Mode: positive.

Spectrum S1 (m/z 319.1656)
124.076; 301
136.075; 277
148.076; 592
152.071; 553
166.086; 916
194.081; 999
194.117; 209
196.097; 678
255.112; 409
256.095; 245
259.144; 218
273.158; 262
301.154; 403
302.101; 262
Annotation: C17H23N2O4+; most likely C17H22N2O4 as [M+H]+. No structure assigned. (p = 0.79). RT 202 s.
Structure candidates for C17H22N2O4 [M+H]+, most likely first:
  20% CCc1c(Cc2[nH]c(C(=O)O)c(C)c2CC)[nH]c(C(=O)O)c1C
  80% something else
Assigned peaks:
  301.154 C17H21N2O3+ loss of H2O
  273.158 C16H21N2O2+ loss of CH2O2
  259.144 C15H19N2O2+ loss of C2H4O2
  255.112 C15H15N2O2+ loss of C2H8O2
  196.097 C10H14NO3+ loss of C7H9NO
  194.117 C11H16NO2+ loss of C6H7NO2
  194.081 C10H12NO3+ loss of C7H11NO
  166.086 C9H12NO2+ loss of C8H11NO2
  152.071 C8H10NO2+ loss of C9H13NO2
  148.076 C9H10NO+ loss of C8H13NO3
  136.075 C8H10NO+ loss of C9H13NO3
  124.076 C7H10NO+ loss of C10H13NO3

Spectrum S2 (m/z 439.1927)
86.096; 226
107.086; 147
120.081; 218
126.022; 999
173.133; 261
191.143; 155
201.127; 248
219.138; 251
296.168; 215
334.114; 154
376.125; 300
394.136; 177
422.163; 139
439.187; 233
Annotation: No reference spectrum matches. Tentative formulas, best first: C21H32ClN4O2S+ (score 0.09, explains 96%). Neutral losses: C2H7N to 394.136. By mass alone: 173.133 C13H17+, 120.081 C8H10N+, 107.086 C8H11+, 86.096 C5H12N+. RT 203 s.

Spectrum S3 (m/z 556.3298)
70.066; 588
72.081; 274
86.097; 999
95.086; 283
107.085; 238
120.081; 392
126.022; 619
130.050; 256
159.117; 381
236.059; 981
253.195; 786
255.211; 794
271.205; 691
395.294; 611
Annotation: C29H50NO7S+; most likely C29H49NO7S as [M+H]+. No structure assigned. Class: Steroids and steroid derivatives. (p = 0.81). RT 205 s.
Assigned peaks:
  395.294 C27H39O2+ loss of C2H11NO5S
  271.205 C19H27O+
  255.211 C19H27+
  253.195 C19H25+
  236.059 C8H14NO5S+
  159.117 C12H15+
  130.050 C5H8NO3+
  126.022 C2H8NO3S+
  120.081 C8H10N+
  107.085 C8H11+
  95.086 C7H11+
  86.097 C5H12N+
  72.081 C4H10N+
  70.066 C4H8N+

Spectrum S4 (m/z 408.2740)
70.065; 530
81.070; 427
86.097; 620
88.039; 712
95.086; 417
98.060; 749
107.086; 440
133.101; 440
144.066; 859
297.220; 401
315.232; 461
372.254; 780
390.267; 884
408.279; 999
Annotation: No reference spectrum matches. Formula: undetermined. Neutral losses: 2 H2O to 372.254. By mass alone: 144.066 C6H10NO3+, 133.101 C10H13+, 107.086 C8H11+, 95.086 C7H11+, 88.039 C3H6NO2+, 86.097 C5H12N+, 81.070 C6H9+, 70.065 C4H8N+. RT 207 s.

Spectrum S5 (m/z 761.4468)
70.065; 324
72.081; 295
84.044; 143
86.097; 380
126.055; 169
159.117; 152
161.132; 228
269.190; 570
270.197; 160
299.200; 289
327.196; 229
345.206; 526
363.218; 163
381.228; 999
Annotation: The ion at 381.228 would be the monomer if this is a proton-bound dimer. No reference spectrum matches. Formula: undetermined. By mass alone: 161.132 C12H17+, 159.117 C12H15+, 126.055 C6H8NO2+, 86.097 C5H12N+, 84.044 C4H6NO+, 72.081 C4H10N+, 70.065 C4H8N+. RT 207 s.

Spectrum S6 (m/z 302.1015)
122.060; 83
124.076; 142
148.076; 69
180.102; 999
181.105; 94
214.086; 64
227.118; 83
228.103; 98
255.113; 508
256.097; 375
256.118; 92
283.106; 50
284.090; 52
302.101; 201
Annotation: Ion formula probably C16H16NO5+. A better scan would help confirm this. RT 207 s.

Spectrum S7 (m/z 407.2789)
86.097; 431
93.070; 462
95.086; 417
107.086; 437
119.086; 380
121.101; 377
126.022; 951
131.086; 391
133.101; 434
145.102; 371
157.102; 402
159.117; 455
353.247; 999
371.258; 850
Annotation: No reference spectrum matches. Formula: undetermined. Neutral losses: 2 H2O to 371.258, 3 H2O to 353.247. By mass alone: 159.117 C12H15+, 157.102 C12H13+, 145.102 C11H13+, 133.101 C10H13+, 131.086 C10H11+, 121.101 C9H13+, 119.086 C9H11+, 107.086 C8H11+, 95.086 C7H11+, 93.070 C7H9+, 86.097 C5H12N+. RT 217 s.

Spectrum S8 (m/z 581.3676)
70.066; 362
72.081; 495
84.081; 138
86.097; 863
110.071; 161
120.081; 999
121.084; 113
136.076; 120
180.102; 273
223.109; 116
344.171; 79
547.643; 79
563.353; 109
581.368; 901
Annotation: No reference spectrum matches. Formula: undetermined. By mass alone: 136.076 C8H10NO+, 120.081 C8H10N+, 86.097 C5H12N+, 84.081 C5H10N+, 72.081 C4H10N+, 70.066 C4H8N+. RT 217 s.

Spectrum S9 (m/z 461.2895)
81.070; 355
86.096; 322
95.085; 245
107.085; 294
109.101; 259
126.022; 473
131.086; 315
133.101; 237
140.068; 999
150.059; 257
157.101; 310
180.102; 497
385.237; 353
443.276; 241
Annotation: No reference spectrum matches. Formula: undetermined. By mass alone: 157.101 C12H13+, 133.101 C10H13+, 131.086 C10H11+, 109.101 C8H13+, 107.085 C8H11+, 95.085 C7H11+, 86.096 C5H12N+, 81.070 C6H9+. RT 220 s.

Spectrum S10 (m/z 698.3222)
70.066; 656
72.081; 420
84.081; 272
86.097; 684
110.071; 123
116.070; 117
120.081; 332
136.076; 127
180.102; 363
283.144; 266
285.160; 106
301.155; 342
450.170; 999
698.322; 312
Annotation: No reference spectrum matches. Formula: undetermined. By mass alone: 136.076 C8H10NO+, 120.081 C8H10N+, 116.070 C5H10NO2+, 110.071 C5H8N3+, 86.097 C5H12N+, 84.081 C5H10N+, 72.081 C4H10N+, 70.066 C4H8N+. RT 221 s.

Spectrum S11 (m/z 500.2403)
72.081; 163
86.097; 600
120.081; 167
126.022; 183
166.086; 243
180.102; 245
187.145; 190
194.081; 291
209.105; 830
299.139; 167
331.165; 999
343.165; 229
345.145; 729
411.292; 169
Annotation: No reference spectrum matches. Tentative formulas, best first: C26H34N3O7+ (score 0.12, explains 91%). By mass alone: 120.081 C8H10N+, 86.097 C5H12N+, 72.081 C4H10N+. RT 222 s.

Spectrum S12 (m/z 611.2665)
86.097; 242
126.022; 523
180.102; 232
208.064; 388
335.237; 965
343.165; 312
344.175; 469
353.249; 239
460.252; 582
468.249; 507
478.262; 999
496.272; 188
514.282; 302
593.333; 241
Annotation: C26H47N2O10S2+; most likely C26H43NO10S2 as [M+NH4]+. No structure assigned. (p = 0.78). RT 222 s.
Assigned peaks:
  514.282 C26H44NO7S+ loss of H3NO3S
  460.252 C23H40O7S+•
  344.175 C13H30NO7S+
  208.064 C7H14NO4S+
  180.102 C10H14NO2+
  126.022 C2H8NO3S+
  86.097 C5H12N+

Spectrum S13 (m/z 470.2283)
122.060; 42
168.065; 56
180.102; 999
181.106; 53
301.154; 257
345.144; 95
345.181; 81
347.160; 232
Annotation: Ion formula probably C25H32N3O6+. Possibly formed in the source. (p = 0.50). RT 222 s.
Assigned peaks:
  347.160 C18H23N2O5+ loss of C7H9NO
  345.181 C19H25N2O4+ loss of C6H7NO2
  345.144 C18H21N2O5+ loss of C7H11NO
  301.154 C17H21N2O3+ loss of C8H11NO3
  180.102 C10H14NO2+
  168.065 C8H10NO3+
  122.060 C7H8NO+

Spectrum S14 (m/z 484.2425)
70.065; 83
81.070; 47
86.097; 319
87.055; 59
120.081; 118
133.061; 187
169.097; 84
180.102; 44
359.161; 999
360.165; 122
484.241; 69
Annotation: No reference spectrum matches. Formula: undetermined. By mass alone: 169.097 C8H13N2O2+, 120.081 C8H10N+, 87.055 C3H7N2O+, 86.097 C5H12N+, 70.065 C4H8N+. RT 222 s.

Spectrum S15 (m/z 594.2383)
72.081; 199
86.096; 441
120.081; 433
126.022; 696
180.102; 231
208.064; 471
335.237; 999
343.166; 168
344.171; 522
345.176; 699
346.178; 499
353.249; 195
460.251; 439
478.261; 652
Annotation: C26H44NO10S2+; most likely C26H43NO10S2 as [M+H]+. No structure assigned. Class: Steroids and steroid derivatives. (p = 0.75). RT 223 s.
Assigned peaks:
  460.251 C23H40O7S+•
  353.249 C24H33O2+
  346.178 C21H30S2+•
  345.176 C13H29O10+
  335.237 C24H31O+
  208.064 C7H14NO4S+
  180.102 C10H14NO2+
  126.022 C2H8NO3S+
  120.081 C8H10N+
  86.096 C5H12N+
  72.081 C4H10N+

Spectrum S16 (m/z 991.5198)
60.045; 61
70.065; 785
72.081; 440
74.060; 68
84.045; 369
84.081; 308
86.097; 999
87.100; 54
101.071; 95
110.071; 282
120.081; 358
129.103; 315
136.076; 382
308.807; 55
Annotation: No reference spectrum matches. Formula: undetermined. By mass alone: 129.103 C6H13N2O+, 120.081 C8H10N+, 101.071 C4H9N2O+, 86.097 C5H12N+, 84.081 C5H10N+, 84.045 C4H6NO+, 74.060 C3H8NO+, 72.081 C4H10N+, 70.065 C4H8N+, 60.045 C2H6NO+. RT 223 s.

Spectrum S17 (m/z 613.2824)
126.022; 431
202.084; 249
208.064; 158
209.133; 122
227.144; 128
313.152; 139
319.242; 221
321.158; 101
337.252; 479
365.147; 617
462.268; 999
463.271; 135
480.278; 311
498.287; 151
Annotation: [M+NH4]+ of C26H45NO10S2; a weak lead is 3-Sulfocholyltaurine, CC(CCC(=O)NCCS(=O)(=O)O)C1CCC2C3C(O)CC4CC(OS(=O)(=O)O)CCC4(C)C3CC(O)C12C or something close to it. Class: Steroids and steroid derivatives. A better scan would help confirm this. (p = 0.52). RT 225 s.
Structure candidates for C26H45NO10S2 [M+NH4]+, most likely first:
  25% 3-Sulfocholyltaurine, CC(CCC(=O)NCCS(=O)(=O)O)C1CCC2C3C(O)CC4CC(OS(=O)(=O)O)CCC4(C)C3CC(O)C12C
  12% CC(CCC(=O)NCCS(=O)(=O)O)C1CCC2C3C(OS(=O)(=O)O)CC4CC(O)CCC4(C)C3CC(O)C12C
  3% CC(CCC(=O)NCCS(=O)(=O)O)C1CCC2C3C(O)CC4CC(O)CCC4(C)C3CC(OS(=O)(=O)O)C12C (in silico)
  60% something else
Assigned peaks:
  462.268 C22H40NO9+ loss of C4H9NOS2
  365.147 C16H29O5S2+
  227.144 C16H19O+
  208.064 C7H14NO4S+
  126.022 C2H8NO3S+

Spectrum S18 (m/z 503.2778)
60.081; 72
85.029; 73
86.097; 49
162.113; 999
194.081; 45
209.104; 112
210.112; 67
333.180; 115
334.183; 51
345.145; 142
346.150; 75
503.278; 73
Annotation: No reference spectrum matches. Formula: undetermined. By mass alone: 162.113 C7H16NO3+, 85.029 C4H5O2+, 60.081 C3H10N+. RT 228 s.

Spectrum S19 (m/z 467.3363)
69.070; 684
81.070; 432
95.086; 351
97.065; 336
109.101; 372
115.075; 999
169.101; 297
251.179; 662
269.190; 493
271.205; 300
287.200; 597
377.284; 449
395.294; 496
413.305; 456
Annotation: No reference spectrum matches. Tentative formulas, best first: C28H43N4O2+ (score 0.14, explains 100%). Neutral losses: 3 H2O to 413.305. By mass alone: 169.101 C13H13+, 115.075 C6H11O2+, 109.101 C8H13+, 95.086 C7H11+, 81.070 C6H9+, 69.070 C5H9+. RT 230 s.

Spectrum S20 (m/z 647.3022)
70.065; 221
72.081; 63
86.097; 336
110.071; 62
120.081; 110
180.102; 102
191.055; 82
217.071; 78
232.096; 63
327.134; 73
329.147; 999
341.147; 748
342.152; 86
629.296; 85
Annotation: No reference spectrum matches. Formula: undetermined. By mass alone: 120.081 C8H10N+, 86.097 C5H12N+, 72.081 C4H10N+, 70.065 C4H8N+. RT 239 s.

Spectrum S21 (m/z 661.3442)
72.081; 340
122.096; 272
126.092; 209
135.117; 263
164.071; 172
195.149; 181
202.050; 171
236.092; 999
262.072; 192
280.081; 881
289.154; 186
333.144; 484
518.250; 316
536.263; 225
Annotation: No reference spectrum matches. Formula: undetermined. By mass alone: 135.117 C10H15+, 126.092 C7H12NO+, 122.096 C8H12N+, 72.081 C4H10N+. RT 241 s.

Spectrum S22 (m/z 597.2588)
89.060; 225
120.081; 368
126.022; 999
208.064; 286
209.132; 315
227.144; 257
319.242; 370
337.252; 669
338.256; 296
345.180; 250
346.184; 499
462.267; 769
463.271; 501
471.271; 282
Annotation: [M+H]+ of C26H45NO10S2; a weak lead is 3-Sulfocholyltaurine, CC(CCC(=O)NCCS(=O)(=O)O)C1CCC2C3C(O)CC4CC(OS(=O)(=O)O)CCC4(C)C3CC(O)C12C or something close to it. Class: Steroids and steroid derivatives. The selected precursor is its M+1 isotope peak. (p = 0.51). RT 244 s.

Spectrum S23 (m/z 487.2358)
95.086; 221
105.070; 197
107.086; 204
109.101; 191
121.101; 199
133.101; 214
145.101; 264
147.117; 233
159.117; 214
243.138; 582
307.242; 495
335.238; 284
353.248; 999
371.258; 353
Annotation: C24H39O8S+; most likely C24H38O8S as [M+H]+. No structure assigned. Class: Steroids and steroid derivatives. (p = 0.91). RT 244 s.
Assigned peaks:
  307.242 C23H31+ loss of CH8O8S
  243.138 C16H19O2+
  159.117 C12H15+
  147.117 C11H15+
  145.101 C11H13+
  133.101 C10H13+
  121.101 C9H13+
  109.101 C8H13+
  107.086 C8H11+
  105.070 C8H9+
  95.086 C7H11+

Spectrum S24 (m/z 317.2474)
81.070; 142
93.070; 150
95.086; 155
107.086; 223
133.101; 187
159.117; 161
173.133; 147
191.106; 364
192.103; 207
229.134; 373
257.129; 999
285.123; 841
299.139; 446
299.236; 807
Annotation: C21H33O2+; most likely C21H32O2 as [M+H]+. No structure assigned. Much of the strong signal is not assigned to this ion. RT 246 s.

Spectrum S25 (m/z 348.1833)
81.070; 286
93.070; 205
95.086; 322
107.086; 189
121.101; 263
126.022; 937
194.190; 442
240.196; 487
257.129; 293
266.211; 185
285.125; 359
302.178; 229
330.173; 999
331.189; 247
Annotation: Ion formula probably C16H30NO5S+. (p = 0.71). RT 247 s.
Assigned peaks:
  330.173 C16H28NO4S+ loss of H2O
  302.178 C15H28NO3S+ loss of CH2O2
  266.211 C16H28NO2+ loss of H2O3S
  240.196 C14H26NO2+ loss of C2H4O3S
  194.190 C13H24N+ loss of C3H6O5S
  126.022 C2H8NO3S+
  121.101 C9H13+
  107.086 C8H11+
  95.086 C7H11+
  93.070 C7H9+
  81.070 C6H9+

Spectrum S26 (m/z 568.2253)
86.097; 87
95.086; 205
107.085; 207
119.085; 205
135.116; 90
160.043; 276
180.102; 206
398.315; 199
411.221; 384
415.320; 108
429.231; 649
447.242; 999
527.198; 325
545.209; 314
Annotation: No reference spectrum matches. Formula: undetermined. By mass alone: 135.116 C10H15+, 119.085 C9H11+, 107.085 C8H11+, 95.086 C7H11+, 86.097 C5H12N+. RT 250 s.

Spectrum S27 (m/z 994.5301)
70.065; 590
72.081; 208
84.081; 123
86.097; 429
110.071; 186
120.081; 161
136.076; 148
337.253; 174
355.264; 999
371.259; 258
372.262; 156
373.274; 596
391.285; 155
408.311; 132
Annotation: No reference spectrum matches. Formula: undetermined. By mass alone: 136.076 C8H10NO+, 120.081 C8H10N+, 110.071 C5H8N3+, 86.097 C5H12N+, 84.081 C5H10N+, 72.081 C4H10N+, 70.065 C4H8N+. RT 251 s.

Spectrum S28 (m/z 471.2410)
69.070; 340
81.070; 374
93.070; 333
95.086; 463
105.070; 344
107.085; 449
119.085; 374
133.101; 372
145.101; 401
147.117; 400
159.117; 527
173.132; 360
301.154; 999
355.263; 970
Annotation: Ion formula probably C24H39O7S+. Class: Steroids and steroid derivatives. (p = 0.74). RT 252 s.
Assigned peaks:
  173.132 C13H17+
  159.117 C12H15+
  147.117 C11H15+
  145.101 C11H13+
  133.101 C10H13+
  119.085 C9H11+
  107.085 C8H11+
  105.070 C8H9+
  95.086 C7H11+
  93.070 C7H9+
  81.070 C6H9+
  69.070 C5H9+

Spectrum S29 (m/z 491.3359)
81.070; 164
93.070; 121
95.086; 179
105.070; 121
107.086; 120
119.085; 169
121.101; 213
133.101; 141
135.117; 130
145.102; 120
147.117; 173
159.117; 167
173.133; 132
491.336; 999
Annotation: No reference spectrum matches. Formula: undetermined. By mass alone: 173.133 C13H17+, 159.117 C12H15+, 147.117 C11H15+, 145.102 C11H13+, 135.117 C10H15+, 133.101 C10H13+, 121.101 C9H13+, 119.085 C9H11+, 107.086 C8H11+, 105.070 C8H9+, 95.086 C7H11+, 93.070 C7H9+, 81.070 C6H9+. RT 253 s.
